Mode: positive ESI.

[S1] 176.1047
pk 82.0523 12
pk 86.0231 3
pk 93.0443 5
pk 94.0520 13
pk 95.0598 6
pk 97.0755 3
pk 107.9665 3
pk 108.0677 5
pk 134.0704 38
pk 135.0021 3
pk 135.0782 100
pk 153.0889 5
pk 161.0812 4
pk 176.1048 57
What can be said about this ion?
No confident match or formula. RT 7.1 min.

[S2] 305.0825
pk 75.8946 2
pk 90.9759 8
pk 103.0383 10 (C4H7O3+)
pk 120.8993 2
pk 129.9867 13
pk 215.0503 14 (C7H12NaO6+)
pk 238.0955 3
pk 245.0615 26 (C8H14NaO7+)
pk 264.0973 3
pk 275.0721 23 (C9H16NaO8+)
pk 305.0826 100 (C10H18NaO9+ (precursor))
Annotation?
Tentative composition C10H18NaO9+. RT 7.9 min.

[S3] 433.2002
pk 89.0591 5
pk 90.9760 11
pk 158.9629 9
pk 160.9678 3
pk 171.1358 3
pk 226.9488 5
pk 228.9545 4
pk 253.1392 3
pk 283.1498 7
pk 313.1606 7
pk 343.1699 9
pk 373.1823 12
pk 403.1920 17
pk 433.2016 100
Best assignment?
Precursor loses C6H12O6 to 253.1392. RT 6.9 min.

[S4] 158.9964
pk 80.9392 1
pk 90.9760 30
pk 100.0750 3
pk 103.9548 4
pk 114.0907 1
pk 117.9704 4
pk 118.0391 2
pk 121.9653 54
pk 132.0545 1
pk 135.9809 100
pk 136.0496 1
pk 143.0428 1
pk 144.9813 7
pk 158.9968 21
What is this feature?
Reads as inorganic or metal-containing ion. RT 6.1 min.

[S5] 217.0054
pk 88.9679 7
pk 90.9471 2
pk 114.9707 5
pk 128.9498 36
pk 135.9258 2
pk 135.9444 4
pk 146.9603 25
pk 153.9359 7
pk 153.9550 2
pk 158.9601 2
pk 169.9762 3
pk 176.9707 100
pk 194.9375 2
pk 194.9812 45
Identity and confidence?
Reads as inorganic or metal-containing ion. RT 8.3 min.

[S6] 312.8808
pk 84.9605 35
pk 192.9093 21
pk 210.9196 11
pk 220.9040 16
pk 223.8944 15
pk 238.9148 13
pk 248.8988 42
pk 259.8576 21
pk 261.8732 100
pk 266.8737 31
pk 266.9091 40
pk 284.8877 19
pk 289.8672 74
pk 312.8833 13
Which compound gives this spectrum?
Reads as inorganic or metal-containing ion. RT 8.1 min.

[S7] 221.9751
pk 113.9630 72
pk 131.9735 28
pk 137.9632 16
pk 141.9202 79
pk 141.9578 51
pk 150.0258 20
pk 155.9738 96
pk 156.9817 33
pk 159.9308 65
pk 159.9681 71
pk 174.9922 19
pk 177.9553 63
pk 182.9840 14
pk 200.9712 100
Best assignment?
Reads as inorganic or metal-containing ion. RT 5.4 min.

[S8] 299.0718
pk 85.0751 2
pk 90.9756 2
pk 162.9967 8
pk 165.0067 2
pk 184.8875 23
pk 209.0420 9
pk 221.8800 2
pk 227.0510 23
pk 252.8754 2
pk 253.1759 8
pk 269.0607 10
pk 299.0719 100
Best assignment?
Precursor loses CH2O to 269.0607. RT 6.2 min.

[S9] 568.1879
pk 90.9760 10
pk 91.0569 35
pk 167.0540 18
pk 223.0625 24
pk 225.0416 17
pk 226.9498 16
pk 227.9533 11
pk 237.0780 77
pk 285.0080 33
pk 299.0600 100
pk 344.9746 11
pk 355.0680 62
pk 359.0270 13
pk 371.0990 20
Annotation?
Reads as siloxane background ion. RT 6.9 min.

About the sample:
MS platform: Q Exactive
Sample: run type: blank
Study: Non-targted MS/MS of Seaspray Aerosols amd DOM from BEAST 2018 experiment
Tags: DOM, Seaspray, Aerosol
MassIVE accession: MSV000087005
